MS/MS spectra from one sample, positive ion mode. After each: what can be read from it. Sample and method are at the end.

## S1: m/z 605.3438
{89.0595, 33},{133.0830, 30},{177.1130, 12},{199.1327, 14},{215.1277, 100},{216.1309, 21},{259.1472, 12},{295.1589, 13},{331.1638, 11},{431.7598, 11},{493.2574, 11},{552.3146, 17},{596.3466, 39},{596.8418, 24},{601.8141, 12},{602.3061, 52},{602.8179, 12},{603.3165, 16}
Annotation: Low-mass fragments fit 89.0595 C4H9O2+. Commonly read as 89.0595 (polyethylene glycol unit), though other structures fit. RT 4.0 min.

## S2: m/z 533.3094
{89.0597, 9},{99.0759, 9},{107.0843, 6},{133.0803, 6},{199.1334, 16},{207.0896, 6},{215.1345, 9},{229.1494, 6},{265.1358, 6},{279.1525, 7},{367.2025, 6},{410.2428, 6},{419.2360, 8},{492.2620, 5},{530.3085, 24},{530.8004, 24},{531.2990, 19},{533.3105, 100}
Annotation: Ion formula probably C30H45O8+. A better scan would help confirm this. RT 4.3 min.

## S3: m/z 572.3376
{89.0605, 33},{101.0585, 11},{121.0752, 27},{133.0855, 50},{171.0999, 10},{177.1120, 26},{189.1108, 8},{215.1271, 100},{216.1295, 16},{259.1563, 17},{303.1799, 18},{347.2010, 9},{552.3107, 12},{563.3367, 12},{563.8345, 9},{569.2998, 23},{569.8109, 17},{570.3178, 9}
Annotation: [M+H]+ of C24H49N3O12; best candidate, uncertain: [N-]=[N+]=NCCOCCOCCOCCOCCOCCOCCOCCOCCOCCOCCOCCO. A better scan would help confirm this. (p = 0.68). RT 4.0 min.
Structure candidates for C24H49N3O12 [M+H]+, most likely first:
- [N-]=[N+]=NCCOCCOCCOCCOCCOCCOCCOCCOCCOCCOCCOCCO 0.68
- none of these 0.32
Peaks:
- 89.0605 = C4H9O2+
- 121.0752 = C7H9N2+
- 133.0855 = C6H13O3+
- 177.1120 = C8H17O4+
- 215.1271 = C11H19O4+
- 259.1563 = C16H21NO2+•
- 303.1799 = C15H27O6+

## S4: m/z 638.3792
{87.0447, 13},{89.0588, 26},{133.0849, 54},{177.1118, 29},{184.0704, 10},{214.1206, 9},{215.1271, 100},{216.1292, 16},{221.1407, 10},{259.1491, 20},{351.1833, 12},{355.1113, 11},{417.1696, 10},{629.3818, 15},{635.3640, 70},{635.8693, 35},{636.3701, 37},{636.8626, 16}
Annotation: Low-mass fragments fit 89.0588 C4H9O2+, 87.0447 C4H7O2+. Commonly read as 89.0588 (polyethylene glycol unit), though other structures fit. RT 4.0 min.

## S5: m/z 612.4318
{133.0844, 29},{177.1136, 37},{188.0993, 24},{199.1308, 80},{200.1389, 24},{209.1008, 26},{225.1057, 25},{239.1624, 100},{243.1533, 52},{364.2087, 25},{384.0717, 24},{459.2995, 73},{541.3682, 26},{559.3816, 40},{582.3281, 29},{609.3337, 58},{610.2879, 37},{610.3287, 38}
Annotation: Ion formula probably C30H62NO11+. This ion alone may not settle the call. Much of the strong signal is not assigned to this ion. RT 4.3 min.

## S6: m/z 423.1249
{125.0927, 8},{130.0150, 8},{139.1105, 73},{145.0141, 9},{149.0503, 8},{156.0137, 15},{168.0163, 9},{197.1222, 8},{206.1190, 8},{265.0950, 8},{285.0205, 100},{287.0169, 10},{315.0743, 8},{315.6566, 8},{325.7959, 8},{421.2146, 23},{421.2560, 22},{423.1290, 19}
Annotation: Ion formula probably C19H24ClN4O3S+. (p = 0.58). RT 4.2 min.
Structure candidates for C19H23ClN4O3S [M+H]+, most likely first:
- O=C(CCC1CCCCC1)Nc1ccc(S(=O)(=O)Nc2ccc(Cl)nn2)cc1 0.15
- none of these 0.85
Peaks:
- 168.0163 = C3H7ClN3O3+
- 285.0205 = C10H10ClN4O2S+
- 287.0169 = C15H10ClNOS+•
- 423.1290 = C19H24ClN4O3S+ precursor

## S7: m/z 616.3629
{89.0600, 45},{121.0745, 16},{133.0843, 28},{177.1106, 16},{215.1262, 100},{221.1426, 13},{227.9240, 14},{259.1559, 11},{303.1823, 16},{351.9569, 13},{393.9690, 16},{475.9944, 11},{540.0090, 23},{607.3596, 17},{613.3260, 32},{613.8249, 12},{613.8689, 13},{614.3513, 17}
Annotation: Low-mass fragments fit 89.0600 C4H9O2+. Commonly read as 89.0600 (polyethylene glycol unit), though other structures fit. RT 4.0 min.

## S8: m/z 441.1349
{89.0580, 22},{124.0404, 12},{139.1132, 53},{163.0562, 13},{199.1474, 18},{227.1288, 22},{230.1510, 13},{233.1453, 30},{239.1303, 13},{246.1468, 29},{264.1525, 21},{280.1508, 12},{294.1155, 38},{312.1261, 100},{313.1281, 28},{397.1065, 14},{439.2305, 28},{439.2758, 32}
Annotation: Not annotated. RT 4.3 min.

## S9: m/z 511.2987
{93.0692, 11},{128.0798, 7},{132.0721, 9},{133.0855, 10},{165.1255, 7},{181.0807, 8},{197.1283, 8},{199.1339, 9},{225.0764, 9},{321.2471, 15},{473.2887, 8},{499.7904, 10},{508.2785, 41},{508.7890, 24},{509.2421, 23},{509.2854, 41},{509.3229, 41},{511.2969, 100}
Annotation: Low-mass fragments fit 133.0855 C6H13O3+, 93.0692 C7H9+. Commonly read as 133.0855 (polyethylene glycol unit), though other structures fit. RT 4.3 min.

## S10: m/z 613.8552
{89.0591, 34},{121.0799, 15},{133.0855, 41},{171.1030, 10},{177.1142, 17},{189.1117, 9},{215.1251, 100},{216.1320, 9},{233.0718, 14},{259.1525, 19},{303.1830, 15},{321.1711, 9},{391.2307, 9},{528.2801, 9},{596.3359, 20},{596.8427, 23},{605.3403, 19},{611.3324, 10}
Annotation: Low-mass fragments fit 133.0855 C6H13O3+, 89.0591 C4H9O2+. Commonly read as 133.0855 (polyethylene glycol unit), 89.0591 (polyethylene glycol unit), though other structures fit. RT 4.0 min.

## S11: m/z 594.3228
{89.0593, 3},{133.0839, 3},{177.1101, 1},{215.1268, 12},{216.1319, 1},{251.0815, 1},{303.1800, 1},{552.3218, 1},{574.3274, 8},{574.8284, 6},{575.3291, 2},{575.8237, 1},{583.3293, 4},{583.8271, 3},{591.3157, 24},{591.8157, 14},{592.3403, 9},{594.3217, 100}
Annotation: Ion formula probably C24H49N3NaO12+. This ion alone may not settle the call. RT 4.0 min.

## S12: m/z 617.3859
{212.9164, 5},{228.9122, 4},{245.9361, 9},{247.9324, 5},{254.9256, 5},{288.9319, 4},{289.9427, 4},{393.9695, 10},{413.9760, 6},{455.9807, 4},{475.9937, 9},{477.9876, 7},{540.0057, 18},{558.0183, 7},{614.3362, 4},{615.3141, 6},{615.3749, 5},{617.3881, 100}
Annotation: Ion formula probably C30H58NaO11+. A better scan would help confirm this. RT 4.3 min.

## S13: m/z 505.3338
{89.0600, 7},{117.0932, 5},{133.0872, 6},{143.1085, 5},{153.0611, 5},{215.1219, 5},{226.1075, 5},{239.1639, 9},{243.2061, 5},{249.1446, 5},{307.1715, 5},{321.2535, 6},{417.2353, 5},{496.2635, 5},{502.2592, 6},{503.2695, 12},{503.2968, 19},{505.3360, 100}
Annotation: Composition C24H50NaO9+; not identified further. This ion alone may not settle the call. RT 4.2 min.

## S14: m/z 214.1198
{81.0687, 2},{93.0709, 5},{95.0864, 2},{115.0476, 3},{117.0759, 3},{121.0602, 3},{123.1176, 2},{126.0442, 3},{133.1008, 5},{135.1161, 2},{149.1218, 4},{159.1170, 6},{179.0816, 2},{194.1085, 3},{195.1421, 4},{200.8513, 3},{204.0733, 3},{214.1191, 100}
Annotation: Composition C12H17NNaO+; not identified further. This ion alone may not settle the call. RT 4.0 min.

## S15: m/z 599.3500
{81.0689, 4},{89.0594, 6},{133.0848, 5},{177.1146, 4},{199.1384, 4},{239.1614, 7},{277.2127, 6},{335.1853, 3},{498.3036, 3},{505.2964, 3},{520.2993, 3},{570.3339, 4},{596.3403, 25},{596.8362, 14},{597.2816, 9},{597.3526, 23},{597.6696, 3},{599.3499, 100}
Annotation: Low-mass fragments fit 89.0594 C4H9O2+. Commonly read as 89.0594 (polyethylene glycol unit), though other structures fit. RT 4.4 min.

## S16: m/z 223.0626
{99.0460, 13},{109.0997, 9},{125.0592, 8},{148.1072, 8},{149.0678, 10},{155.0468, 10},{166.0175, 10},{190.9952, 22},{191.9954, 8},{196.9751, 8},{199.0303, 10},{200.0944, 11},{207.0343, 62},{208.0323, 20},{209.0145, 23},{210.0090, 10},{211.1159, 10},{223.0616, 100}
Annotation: Reads as siloxane background ion. A better scan would help confirm this. (p = 0.93). RT 4.2 min.

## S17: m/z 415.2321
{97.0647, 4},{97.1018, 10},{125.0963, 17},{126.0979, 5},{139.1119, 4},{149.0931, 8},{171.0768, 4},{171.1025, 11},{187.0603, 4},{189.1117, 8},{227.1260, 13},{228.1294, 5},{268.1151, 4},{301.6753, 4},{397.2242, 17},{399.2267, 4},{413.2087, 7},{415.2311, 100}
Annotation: Ion formula probably C21H35O8+. This ion alone may not settle the call. RT 4.2 min.

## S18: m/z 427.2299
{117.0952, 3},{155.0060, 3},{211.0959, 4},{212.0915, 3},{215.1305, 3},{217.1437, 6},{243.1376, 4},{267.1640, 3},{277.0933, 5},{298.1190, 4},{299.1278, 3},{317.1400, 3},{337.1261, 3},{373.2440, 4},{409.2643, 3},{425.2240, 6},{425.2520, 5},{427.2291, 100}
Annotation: Ion formula probably C20H36NaO8+. A better scan would help confirm this. RT 4.0 min.

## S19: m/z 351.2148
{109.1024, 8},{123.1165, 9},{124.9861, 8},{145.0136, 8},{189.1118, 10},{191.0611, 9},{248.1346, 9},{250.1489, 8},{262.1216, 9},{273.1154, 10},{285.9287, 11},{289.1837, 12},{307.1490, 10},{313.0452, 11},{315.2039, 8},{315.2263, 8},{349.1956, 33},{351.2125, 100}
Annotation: Low-mass fragments fit 145.0136 C5H5O5+, 123.1165 C9H15+. RT 4.3 min.

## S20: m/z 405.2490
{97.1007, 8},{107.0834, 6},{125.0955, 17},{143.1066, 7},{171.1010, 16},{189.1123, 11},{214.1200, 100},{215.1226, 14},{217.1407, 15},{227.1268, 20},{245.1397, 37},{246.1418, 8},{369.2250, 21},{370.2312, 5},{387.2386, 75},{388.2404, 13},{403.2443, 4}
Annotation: Ion formula probably C20H37O8+. A better scan would help confirm this. (p = 0.78). RT 4.0 min.
Peaks:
- 97.1007 = C7H13+
- 125.0955 = C8H13O+
- 143.1066 = C8H15O2+
- 171.1010 = C9H15O3+
- 189.1123 = C9H17O4+
- 227.1268 = C12H19O4+
- 369.2250 = C20H33O6+ (loss of 2 H2O)
- 387.2386 = C20H35O7+ (loss of H2O)

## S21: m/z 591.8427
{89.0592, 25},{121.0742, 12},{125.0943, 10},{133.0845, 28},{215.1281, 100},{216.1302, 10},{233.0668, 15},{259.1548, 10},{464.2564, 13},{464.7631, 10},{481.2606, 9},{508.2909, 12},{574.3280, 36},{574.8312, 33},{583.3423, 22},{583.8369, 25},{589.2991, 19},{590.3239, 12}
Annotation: Low-mass fragments fit 89.0592 C4H9O2+. Commonly read as 89.0592 (polyethylene glycol unit), though other structures fit. RT 4.0 min.

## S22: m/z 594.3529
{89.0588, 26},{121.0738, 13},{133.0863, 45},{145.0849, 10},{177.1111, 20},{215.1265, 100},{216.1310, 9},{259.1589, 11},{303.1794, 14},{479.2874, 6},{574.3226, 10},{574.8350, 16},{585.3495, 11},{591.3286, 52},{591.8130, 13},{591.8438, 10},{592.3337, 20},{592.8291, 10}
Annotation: Low-mass fragments fit 133.0863 C6H13O3+, 89.0588 C4H9O2+. Commonly read as 133.0863 (polyethylene glycol unit), 89.0588 (polyethylene glycol unit), though other structures fit. RT 4.0 min.

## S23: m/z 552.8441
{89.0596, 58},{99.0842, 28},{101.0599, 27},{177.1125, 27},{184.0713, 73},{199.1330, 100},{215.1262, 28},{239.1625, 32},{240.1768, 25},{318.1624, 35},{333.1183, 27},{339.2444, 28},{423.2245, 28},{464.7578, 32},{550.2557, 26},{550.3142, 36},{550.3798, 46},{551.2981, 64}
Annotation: Low-mass fragments fit 101.0599 C5H9O2+, 89.0596 C4H9O2+. Commonly read as 89.0596 (polyethylene glycol unit), though other structures fit. RT 4.4 min.

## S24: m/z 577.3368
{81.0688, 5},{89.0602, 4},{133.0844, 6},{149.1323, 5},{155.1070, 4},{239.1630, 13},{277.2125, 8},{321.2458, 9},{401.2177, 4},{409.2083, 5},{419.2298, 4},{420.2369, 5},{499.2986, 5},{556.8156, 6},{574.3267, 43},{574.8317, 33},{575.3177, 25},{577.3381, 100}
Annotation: Ion formula probably C32H49O9+. A better scan would help confirm this. RT 4.4 min.

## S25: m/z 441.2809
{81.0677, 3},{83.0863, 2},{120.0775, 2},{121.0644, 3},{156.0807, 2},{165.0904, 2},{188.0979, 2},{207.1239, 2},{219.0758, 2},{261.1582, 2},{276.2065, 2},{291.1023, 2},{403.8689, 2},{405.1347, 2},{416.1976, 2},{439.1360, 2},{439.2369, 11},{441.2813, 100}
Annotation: Low-mass fragments fit 156.0807 C11H10N+, 121.0644 C8H9O+. RT 4.1 min.
